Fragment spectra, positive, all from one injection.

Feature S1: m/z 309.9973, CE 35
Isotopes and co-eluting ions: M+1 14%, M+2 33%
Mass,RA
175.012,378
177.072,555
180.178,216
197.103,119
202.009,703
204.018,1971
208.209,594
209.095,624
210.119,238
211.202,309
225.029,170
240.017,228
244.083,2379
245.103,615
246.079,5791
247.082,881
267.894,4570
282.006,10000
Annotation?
Likely inorganic or metal-containing ion. A better scan would help confirm this. Estimated probability 0.78. Retention time: 87 s.

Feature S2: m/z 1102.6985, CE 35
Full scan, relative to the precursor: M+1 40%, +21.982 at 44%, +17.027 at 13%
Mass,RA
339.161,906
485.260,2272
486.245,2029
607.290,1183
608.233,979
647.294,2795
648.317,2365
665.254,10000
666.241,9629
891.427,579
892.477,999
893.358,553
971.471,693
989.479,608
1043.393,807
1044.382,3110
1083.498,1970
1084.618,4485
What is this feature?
[M+H]+ of C60H92N8O11; a weak lead is Aureobasidin A, CCC(C)C1NC(=O)C2CCCN2C(=O)C(Cc2ccccc2)N(C)C(=O)C(Cc2ccccc2)NC(=O)C(C(C)C)N(C)C(=O)C(C(C)CC)OC(=O)C(C(C)(C)O)N(C)C(=O)C(CC(C)C)NC(=O)C(C(C)C)N(C)C1=O or something close to it. The selected precursor is its M+1 isotope peak. Estimated probability 0.52. Retention time: 88 s.

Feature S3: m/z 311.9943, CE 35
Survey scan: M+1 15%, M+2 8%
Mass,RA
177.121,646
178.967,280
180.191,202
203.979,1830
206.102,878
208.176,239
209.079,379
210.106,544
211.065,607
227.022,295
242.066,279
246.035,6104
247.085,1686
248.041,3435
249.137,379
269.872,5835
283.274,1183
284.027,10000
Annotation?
Likely metal adduct ion. A better scan would help confirm this. Estimated probability 0.69. Retention time: 88 s.

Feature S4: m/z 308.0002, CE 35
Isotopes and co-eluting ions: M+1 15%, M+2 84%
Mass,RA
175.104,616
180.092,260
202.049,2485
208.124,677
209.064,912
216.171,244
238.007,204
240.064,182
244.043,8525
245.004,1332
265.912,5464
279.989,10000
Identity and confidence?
Likely inorganic or metal-containing ion. A better scan would help confirm this. Estimated probability 0.78. Retention time: 89 s.

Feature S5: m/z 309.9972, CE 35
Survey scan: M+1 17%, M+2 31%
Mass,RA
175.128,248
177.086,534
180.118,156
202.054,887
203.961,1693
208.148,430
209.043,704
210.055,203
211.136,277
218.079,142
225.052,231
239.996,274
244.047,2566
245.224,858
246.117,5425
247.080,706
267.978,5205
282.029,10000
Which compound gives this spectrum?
Likely inorganic or metal-containing ion. A better scan would help confirm this. Estimated probability 0.78. Retention time: 89 s.

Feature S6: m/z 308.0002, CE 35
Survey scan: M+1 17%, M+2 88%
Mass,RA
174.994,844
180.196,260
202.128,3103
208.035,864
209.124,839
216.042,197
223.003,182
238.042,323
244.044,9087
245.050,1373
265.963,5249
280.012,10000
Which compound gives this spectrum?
Likely inorganic or metal-containing ion. A better scan would help confirm this. Estimated probability 0.78. Retention time: 90 s.

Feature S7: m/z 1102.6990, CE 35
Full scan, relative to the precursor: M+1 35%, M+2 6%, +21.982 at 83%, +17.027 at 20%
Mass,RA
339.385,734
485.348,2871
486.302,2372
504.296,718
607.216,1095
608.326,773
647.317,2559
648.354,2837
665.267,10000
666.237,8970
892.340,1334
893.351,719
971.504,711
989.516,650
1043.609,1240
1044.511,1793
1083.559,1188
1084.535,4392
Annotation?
[M+H]+ of C60H92N8O11; a weak lead is Aureobasidin A, CCC(C)C1NC(=O)C2CCCN2C(=O)C(Cc2ccccc2)N(C)C(=O)C(Cc2ccccc2)NC(=O)C(C(C)C)N(C)C(=O)C(C(C)CC)OC(=O)C(C(C)(C)O)N(C)C(=O)C(CC(C)C)NC(=O)C(C(C)C)N(C)C1=O or something close to it. The selected precursor is its M+1 isotope peak. Estimated probability 0.52. Retention time: 91 s.

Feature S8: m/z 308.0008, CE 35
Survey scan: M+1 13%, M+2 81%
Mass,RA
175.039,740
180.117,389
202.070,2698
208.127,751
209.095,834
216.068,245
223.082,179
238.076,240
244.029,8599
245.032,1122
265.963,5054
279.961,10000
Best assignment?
Likely inorganic or metal-containing ion. A better scan would help confirm this. Estimated probability 0.78. Retention time: 92 s.

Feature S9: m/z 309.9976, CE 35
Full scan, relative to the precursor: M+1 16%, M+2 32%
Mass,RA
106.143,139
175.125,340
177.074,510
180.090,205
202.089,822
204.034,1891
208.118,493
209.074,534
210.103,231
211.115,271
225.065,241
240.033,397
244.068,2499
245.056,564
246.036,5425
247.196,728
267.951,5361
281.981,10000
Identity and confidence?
Likely inorganic or metal-containing ion. A better scan would help confirm this. Estimated probability 0.78. Retention time: 92 s.

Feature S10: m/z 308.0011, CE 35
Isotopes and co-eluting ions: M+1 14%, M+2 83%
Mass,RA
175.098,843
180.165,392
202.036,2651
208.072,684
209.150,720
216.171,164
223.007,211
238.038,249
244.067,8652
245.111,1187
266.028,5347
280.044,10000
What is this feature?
Likely inorganic or metal-containing ion. A better scan would help confirm this. Estimated probability 0.78. Retention time: 93 s.

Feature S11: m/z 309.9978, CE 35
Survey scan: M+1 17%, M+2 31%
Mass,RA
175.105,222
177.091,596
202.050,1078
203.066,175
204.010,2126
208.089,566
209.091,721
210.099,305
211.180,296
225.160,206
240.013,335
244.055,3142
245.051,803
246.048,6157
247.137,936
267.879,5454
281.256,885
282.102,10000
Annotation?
Likely inorganic or metal-containing ion. A better scan would help confirm this. Estimated probability 0.78. Retention time: 94 s.

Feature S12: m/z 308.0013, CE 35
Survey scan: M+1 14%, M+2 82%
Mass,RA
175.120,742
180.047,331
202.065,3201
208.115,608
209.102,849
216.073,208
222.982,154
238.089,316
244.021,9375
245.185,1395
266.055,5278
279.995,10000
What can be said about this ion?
Likely inorganic or metal-containing ion. A better scan would help confirm this. Estimated probability 0.78. Retention time: 96 s.

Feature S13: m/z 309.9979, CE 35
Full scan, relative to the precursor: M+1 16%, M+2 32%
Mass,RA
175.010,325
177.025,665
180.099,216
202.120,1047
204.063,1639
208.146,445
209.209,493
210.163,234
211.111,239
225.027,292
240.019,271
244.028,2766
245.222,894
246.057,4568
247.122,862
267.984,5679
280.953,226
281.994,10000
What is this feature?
Likely inorganic or metal-containing ion. A better scan would help confirm this. Estimated probability 0.78. Retention time: 96 s.

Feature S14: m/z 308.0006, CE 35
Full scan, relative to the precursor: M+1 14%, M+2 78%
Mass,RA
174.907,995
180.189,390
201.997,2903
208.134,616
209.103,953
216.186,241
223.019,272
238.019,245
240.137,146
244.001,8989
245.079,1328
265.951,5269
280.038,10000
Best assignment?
Likely inorganic or metal-containing ion. A better scan would help confirm this. Estimated probability 0.78. Retention time: 98 s.

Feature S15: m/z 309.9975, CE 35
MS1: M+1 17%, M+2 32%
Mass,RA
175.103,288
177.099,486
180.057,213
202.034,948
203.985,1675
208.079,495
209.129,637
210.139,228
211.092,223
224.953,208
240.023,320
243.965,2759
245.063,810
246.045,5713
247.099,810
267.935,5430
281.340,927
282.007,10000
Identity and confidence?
Likely inorganic or metal-containing ion. A better scan would help confirm this. Estimated probability 0.78. Retention time: 98 s.

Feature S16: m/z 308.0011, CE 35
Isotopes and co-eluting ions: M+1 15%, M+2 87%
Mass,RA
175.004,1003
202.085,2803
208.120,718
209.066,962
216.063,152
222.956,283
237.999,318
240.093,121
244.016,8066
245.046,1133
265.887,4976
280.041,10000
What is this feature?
Likely inorganic or metal-containing ion. A better scan would help confirm this. Estimated probability 0.78. Retention time: 99 s.

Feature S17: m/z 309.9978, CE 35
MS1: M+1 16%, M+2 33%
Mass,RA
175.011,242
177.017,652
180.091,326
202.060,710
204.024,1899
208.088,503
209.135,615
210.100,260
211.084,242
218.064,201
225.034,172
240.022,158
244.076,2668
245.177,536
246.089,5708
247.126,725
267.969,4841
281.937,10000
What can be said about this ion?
Likely inorganic or metal-containing ion. A better scan would help confirm this. Estimated probability 0.78. Retention time: 99 s.

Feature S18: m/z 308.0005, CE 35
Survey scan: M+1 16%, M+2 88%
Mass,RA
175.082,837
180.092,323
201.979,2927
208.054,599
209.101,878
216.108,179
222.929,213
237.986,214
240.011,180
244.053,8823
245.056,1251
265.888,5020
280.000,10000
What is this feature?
Likely inorganic or metal-containing ion. A better scan would help confirm this. Estimated probability 0.78. Retention time: 101 s.

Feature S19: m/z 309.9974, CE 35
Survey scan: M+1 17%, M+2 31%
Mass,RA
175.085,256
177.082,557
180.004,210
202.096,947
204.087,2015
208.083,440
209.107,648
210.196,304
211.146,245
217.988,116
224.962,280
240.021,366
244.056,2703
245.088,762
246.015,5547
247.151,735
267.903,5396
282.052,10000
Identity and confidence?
Likely inorganic or metal-containing ion. A better scan would help confirm this. Estimated probability 0.78. Retention time: 101 s.

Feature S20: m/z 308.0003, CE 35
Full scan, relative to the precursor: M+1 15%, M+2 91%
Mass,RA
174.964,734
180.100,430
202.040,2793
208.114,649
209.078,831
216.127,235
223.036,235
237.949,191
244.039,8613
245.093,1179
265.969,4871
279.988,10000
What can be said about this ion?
Likely inorganic or metal-containing ion. A better scan would help confirm this. Estimated probability 0.78. Retention time: 102 s.

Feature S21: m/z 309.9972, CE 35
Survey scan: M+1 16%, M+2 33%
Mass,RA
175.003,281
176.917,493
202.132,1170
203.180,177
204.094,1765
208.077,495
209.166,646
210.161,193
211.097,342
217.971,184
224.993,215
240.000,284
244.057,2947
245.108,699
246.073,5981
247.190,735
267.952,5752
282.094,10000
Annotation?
Likely inorganic or metal-containing ion. A better scan would help confirm this. Estimated probability 0.78. Retention time: 103 s.

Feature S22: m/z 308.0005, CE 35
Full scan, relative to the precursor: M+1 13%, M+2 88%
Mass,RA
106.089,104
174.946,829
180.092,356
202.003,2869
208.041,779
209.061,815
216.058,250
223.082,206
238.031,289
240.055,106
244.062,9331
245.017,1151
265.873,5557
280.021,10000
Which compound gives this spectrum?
Likely inorganic or metal-containing ion. A better scan would help confirm this. Estimated probability 0.78. Retention time: 104 s.

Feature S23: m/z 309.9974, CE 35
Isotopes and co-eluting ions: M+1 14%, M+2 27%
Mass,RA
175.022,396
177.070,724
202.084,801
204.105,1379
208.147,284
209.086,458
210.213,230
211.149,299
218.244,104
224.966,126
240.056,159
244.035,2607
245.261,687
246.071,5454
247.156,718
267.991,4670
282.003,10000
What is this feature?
Likely inorganic or metal-containing ion. A better scan would help confirm this. Estimated probability 0.78. Retention time: 104 s.

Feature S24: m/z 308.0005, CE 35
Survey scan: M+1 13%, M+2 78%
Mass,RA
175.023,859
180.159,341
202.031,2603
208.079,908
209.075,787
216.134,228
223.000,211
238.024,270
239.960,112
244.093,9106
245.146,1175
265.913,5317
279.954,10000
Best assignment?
Likely inorganic or metal-containing ion. A better scan would help confirm this. Estimated probability 0.78. Retention time: 106 s.

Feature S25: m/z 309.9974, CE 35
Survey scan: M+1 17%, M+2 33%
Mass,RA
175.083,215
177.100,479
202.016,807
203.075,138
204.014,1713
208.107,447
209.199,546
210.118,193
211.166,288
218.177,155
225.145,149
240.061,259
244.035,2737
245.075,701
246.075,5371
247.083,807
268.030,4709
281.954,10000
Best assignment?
Likely inorganic or metal-containing ion. A better scan would help confirm this. Estimated probability 0.78. Retention time: 106 s.

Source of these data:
Study organism: Brassica oleracea var. capitata
Mass spectrometer: LTQ-FT (Thermo Fisher Scientific)
Sample metadata: organism: Brassica oleracea var. capitata; cultivar: K7-705; tissue: leaf
Project: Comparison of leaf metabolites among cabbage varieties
